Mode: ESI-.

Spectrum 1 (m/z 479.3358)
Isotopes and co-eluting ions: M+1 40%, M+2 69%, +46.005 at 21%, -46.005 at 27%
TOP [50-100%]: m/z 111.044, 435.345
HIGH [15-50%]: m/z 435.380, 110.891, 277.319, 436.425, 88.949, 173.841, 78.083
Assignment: Ion formula probably C28H47O6-. This scan alone may not settle the call. (p = 0.73). Retention 2.3 min. Energy setting: 35.
Peak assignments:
  435.345 C27H47O4- (loss of CO2)
  111.044 C6H7O2-

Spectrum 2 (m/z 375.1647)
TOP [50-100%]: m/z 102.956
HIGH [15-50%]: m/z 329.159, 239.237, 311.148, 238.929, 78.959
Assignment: Ion formula probably C17H27O9-. This scan alone may not settle the call. Some main peaks are unassigned, so the spectrum may be mixed. The spectrum may be mixed. Retention 2.3 min. Energy setting: 35.

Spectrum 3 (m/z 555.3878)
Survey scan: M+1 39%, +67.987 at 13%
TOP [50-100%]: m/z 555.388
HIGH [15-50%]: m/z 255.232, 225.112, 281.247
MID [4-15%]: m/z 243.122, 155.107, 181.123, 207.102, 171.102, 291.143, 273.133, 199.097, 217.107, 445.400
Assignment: Ion formula probably C31H55O8-. Retention 2.3 min. Energy setting: 35.
Peak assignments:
  555.388 C31H55O8- (precursor)
  291.143 C13H23O7-
  281.247 C18H33O2-
  273.133 C13H21O6-
  255.232 C16H31O2-
  243.122 C12H19O5-
  225.112 C12H17O4-
  217.107 C10H17O5-
  207.102 C12H15O3-
  199.097 C10H15O4-
  181.123 C11H17O2-
  171.102 C9H15O3-
  155.107 C9H15O2-

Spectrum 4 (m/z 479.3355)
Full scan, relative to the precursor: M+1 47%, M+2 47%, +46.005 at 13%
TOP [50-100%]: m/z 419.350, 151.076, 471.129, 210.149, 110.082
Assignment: The ion is C28H47O6-. This scan alone may not settle the call. (p = 0.98). Retention 2.3 min. Energy setting: 35.
Peak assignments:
  151.076 C9H11O2-

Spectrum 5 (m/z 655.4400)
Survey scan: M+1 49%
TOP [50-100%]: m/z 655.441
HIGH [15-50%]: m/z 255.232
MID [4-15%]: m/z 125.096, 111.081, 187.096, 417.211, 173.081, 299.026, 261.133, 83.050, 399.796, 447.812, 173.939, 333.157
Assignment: Ion formula probably C36H63O10-. Retention 2.3 min. Energy setting: 35.
Peak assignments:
  655.441 C36H63O10- (precursor)
  417.211 C20H33O9-
  261.133 C12H21O6-
  255.232 C16H31O2-
  187.096 C9H15O4-
  173.081 C8H13O4-
  125.096 C8H13O-
  111.081 C7H11O-
  83.050 C5H7O-

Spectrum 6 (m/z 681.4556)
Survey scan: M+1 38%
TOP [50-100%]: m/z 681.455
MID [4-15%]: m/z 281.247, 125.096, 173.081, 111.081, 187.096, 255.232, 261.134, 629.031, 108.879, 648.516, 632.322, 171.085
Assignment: Ion formula probably C38H65O10-. Retention 2.3 min. Energy setting: 35.
Peak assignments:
  681.455 C38H65O10- (precursor)
  281.247 C18H33O2-
  261.134 C12H21O6-
  255.232 C16H31O2-
  187.096 C9H15O4-
  173.081 C8H13O4-
  125.096 C8H13O-
  111.081 C7H11O-

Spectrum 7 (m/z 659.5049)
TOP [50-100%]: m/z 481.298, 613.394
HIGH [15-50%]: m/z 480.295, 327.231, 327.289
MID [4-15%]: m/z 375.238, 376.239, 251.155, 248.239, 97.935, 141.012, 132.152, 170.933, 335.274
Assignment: Ion formula probably C36H72N2O6P-. Some main peaks are unassigned, so the spectrum may be mixed. The spectrum may be mixed. Retention 2.3 min. Energy setting: 35.

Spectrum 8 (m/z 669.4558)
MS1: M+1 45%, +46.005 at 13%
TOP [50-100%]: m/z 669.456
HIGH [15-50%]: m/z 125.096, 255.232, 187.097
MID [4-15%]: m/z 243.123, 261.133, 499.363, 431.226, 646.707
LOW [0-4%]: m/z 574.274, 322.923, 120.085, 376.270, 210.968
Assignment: Ion formula probably C37H65O10-. Retention 2.3 min. Energy setting: 35.
Peak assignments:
  669.456 C37H65O10- (precursor)
  499.363 C28H51O7-
  431.226 C21H35O9-
  261.133 C12H21O6-
  255.232 C16H31O2-
  243.123 C12H19O5-
  187.097 C9H15O4-
  125.096 C8H13O-

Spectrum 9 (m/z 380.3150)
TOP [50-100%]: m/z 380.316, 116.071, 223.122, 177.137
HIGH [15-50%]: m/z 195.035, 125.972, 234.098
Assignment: The ion is C23H42NO3-. This scan alone may not settle the call. The spectrum may be mixed. Retention 2.3 min. Energy setting: 35.

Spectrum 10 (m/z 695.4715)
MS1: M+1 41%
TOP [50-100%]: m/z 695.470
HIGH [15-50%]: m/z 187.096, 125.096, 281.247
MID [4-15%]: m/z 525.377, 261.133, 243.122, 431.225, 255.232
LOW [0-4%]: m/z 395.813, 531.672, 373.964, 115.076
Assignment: Ion formula probably C39H67O10-. Retention 2.3 min. Energy setting: 35.
Peak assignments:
  695.470 C39H67O10- (precursor)
  525.377 C30H53O7-
  431.225 C21H35O9-
  281.247 C18H33O2-
  261.133 C12H21O6-
  255.232 C16H31O2-
  243.122 C12H19O5-
  187.096 C9H15O4-
  125.096 C8H13O-
  115.076 C6H11O2-

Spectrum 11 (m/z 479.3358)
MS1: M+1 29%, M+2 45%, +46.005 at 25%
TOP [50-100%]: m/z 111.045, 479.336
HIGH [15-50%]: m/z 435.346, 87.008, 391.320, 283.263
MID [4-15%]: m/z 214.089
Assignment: The ion is C28H47O6-. This scan alone may not settle the call. (p = 0.98). Retention 2.4 min. Energy setting: 35.
Peak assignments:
  479.336 C28H47O6- (precursor)
  435.346 C27H47O4- (loss of CO2)
  391.320 C25H43O3- (loss of C3H4O3)
  283.263 C18H35O2-
  111.045 C6H7O2-
  87.008 C3H3O3-

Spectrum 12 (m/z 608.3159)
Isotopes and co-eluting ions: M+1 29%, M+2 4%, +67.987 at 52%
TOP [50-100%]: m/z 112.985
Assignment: Ion formula probably C26H52NNaO11P-. Another ion of the same compound would help confirm this. (p = 0.87). Retention 2.4 min. Energy setting: 35.
Peak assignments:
  112.985 C2H2NaO4-

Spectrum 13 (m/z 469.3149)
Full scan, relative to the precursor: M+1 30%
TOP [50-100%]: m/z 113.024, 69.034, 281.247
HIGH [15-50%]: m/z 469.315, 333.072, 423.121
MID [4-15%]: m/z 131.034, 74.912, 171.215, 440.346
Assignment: Ion formula probably C26H45O7-. Retention 2.4 min. Energy setting: 35.
Peak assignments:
  469.315 C26H45O7- (precursor)
  281.247 C18H33O2-
  131.034 C5H7O4-
  113.024 C5H5O3-
  69.034 C4H5O-

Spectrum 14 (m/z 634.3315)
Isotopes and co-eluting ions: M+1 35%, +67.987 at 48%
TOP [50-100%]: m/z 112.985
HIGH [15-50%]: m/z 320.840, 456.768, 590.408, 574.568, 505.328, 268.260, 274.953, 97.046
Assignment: The ion is C28H54NNaO11P-. Another ion of the same compound would help confirm this. Retention 2.4 min. Energy setting: 35.

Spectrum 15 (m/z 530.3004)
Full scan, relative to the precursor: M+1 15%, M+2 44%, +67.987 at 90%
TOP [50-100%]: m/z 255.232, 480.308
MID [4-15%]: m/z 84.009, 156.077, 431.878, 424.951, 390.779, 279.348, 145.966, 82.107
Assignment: Likely the lipid LPC 16:0 (C24H50NO7P, [M+Cl]-). (p = 0.81). Retention 2.4 min. Energy setting: 35.
Peak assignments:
  255.232 C16H31O2-
  84.009 C3H2NO2-

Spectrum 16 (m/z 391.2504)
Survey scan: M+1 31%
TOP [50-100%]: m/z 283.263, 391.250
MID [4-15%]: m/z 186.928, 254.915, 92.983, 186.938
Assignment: Likely formula C20H40O5S ([M-H]-, ion C20H39O5S-). (p = 0.74). Retention 2.4 min. Energy setting: 35.
Ranked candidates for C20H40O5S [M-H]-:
  0.31 2-octadecanoyloxyethanesulfonic acid, CCCCCCCCCCCCCCCCCC(=O)OCCS(=O)(=O)O
  0.69 none of these
Peak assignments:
  391.250 C20H39O5S- (precursor)
  283.263 C18H35O2-
  92.983 CHO5-

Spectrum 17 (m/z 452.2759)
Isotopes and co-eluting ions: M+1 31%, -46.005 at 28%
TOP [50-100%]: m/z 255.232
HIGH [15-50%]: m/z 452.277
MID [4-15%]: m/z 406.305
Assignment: Ion formula probably C21H43NO7P-. (p = 0.74). Retention 2.4 min. Energy setting: 35.
Peak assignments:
  452.277 C21H43NO7P- (precursor)
  255.232 C16H31O2-

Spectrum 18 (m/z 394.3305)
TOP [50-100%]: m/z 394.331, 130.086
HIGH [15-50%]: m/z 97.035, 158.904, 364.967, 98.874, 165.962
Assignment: Ion formula probably C24H44NO3-. This scan alone may not settle the call. The spectrum may be mixed. Retention 2.4 min. Energy setting: 35.

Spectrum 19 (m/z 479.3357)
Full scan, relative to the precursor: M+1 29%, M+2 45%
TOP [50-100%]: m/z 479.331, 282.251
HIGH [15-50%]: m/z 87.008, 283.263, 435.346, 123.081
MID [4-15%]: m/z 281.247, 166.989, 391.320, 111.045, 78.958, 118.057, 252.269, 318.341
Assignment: The ion is C28H47O6-. This scan alone may not settle the call. (p = 0.98). Retention 2.4 min. Energy setting: 35.
Peak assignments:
  479.331 C28H47O6- (precursor)
  435.346 C27H47O4- (loss of CO2)
  391.320 C25H43O3- (loss of C3H4O3)
  283.263 C18H35O2-
  281.247 C18H33O2-
  123.081 C8H11O-
  111.045 C6H7O2-
  87.008 C3H3O3-

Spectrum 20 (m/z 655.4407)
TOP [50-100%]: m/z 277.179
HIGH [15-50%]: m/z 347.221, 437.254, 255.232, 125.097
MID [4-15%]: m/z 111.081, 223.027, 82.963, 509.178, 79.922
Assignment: Ion formula probably C36H63O10-. The spectrum may be mixed. Retention 2.4 min. Energy setting: 35.
Peak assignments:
  437.254 C24H37O7-
  347.221 C21H31O4-
  277.179 C17H25O3-
  255.232 C16H31O2-
  125.097 C8H13O-
  111.081 C7H11O-

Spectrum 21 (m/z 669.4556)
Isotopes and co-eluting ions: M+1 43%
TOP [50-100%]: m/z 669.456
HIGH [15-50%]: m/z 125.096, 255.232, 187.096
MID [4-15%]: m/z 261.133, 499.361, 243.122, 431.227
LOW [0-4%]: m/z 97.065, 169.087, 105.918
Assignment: Ion formula probably C37H65O10-. Retention 2.4 min. Energy setting: 35.
Peak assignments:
  669.456 C37H65O10- (precursor)
  499.361 C28H51O7-
  431.227 C21H35O9-
  261.133 C12H21O6-
  255.232 C16H31O2-
  243.122 C12H19O5-
  187.096 C9H15O4-
  169.087 C9H13O3-
  125.096 C8H13O-
  97.065 C6H9O-

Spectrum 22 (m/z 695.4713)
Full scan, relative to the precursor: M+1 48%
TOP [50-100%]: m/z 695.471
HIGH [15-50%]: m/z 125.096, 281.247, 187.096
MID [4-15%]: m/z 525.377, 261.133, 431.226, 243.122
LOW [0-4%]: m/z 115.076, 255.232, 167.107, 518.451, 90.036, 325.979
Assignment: Ion formula probably C39H67O10-. Retention 2.5 min. Energy setting: 35.
Peak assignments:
  695.471 C39H67O10- (precursor)
  525.377 C30H53O7-
  431.226 C21H35O9-
  281.247 C18H33O2-
  261.133 C12H21O6-
  255.232 C16H31O2-
  243.122 C12H19O5-
  187.096 C9H15O4-
  167.107 C10H15O2-
  125.096 C8H13O-
  115.076 C6H11O2-

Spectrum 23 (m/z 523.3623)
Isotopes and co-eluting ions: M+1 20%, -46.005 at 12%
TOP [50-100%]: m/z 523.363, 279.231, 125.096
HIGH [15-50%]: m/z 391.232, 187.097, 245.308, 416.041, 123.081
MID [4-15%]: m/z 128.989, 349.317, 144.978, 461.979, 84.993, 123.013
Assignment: The ion is C30H51O7-. Class: Glycerolipids. This scan alone may not settle the call. (p = 0.97). Retention 2.5 min. Energy setting: 35.
Peak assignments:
  523.363 C30H51O7- (precursor)
  279.231 C18H31O2-
  187.097 C9H15O4-
  144.978 C4HO6-
  125.096 C8H13O-
  123.081 C8H11O-
  84.993 C3HO3-

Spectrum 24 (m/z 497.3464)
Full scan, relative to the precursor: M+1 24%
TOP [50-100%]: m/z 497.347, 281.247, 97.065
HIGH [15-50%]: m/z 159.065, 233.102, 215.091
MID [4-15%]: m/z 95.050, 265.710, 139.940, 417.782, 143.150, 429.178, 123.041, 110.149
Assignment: Ion formula probably C28H49O7-. Retention 2.5 min. Energy setting: 35.
Peak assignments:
  497.347 C28H49O7- (precursor)
  281.247 C18H33O2-
  233.102 C10H17O6-
  215.091 C10H15O5-
  159.065 C7H11O4-
  97.065 C6H9O-
  95.050 C6H7O-

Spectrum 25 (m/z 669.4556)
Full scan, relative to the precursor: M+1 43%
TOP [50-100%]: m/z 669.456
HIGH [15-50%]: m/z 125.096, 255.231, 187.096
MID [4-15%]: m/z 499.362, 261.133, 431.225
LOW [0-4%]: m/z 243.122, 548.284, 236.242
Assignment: Ion formula probably C37H65O10-. Retention 2.5 min. Energy setting: 35.
Peak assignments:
  669.456 C37H65O10- (precursor)
  499.362 C28H51O7-
  431.225 C21H35O9-
  261.133 C12H21O6-
  255.231 C16H31O2-
  243.122 C12H19O5-
  187.096 C9H15O4-
  125.096 C8H13O-

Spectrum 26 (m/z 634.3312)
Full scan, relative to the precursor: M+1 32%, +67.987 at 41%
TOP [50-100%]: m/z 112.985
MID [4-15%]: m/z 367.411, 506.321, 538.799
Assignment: Ion formula probably C28H54NNaO11P-. Another ion of the same compound would help confirm this. (p = 0.73). Retention 2.5 min. Energy setting: 35.
Peak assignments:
  112.985 C2H2NaO4-

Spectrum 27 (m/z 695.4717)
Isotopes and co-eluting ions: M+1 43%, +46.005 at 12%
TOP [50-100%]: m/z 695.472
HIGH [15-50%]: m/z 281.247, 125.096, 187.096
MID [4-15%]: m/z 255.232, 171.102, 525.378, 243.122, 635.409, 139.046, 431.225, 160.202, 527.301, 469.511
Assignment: Ion formula probably C39H67O10-. Retention 2.5 min. Energy setting: 35.
Peak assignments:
  695.472 C39H67O10- (precursor)
  635.409 C36H59O9- (loss of C3H8O)
  525.378 C30H53O7-
  431.225 C21H35O9-
  281.247 C18H33O2-
  255.232 C16H31O2-
  243.122 C12H19O5-
  187.096 C9H15O4-
  171.102 C9H15O3-
  125.096 C8H13O-

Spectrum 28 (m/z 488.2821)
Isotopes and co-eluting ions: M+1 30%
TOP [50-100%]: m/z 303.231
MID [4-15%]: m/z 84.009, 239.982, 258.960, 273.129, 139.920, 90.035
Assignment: Unknown. Retention 2.5 min. Energy setting: 35.

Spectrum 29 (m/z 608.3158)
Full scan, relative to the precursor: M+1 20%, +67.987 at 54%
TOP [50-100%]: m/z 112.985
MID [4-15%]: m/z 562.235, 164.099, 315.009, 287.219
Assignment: Ion formula probably C26H52NNaO11P-. Another ion of the same compound would help confirm this. (p = 0.63). Retention 2.5 min. Energy setting: 35.
Peak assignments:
  287.219 C16H31O4-
  112.985 C2H2NaO4-

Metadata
Sample origin: Homo sapiens
Instrument: Obitrap ID-X Tribrid
This injection: method: HILIC, negative ESI, metabolomics; material: tibial bone; decomposition stage: Fresh; time: 2-10 days (fresh, pre-placement); clinical group: deceased body donor
Project: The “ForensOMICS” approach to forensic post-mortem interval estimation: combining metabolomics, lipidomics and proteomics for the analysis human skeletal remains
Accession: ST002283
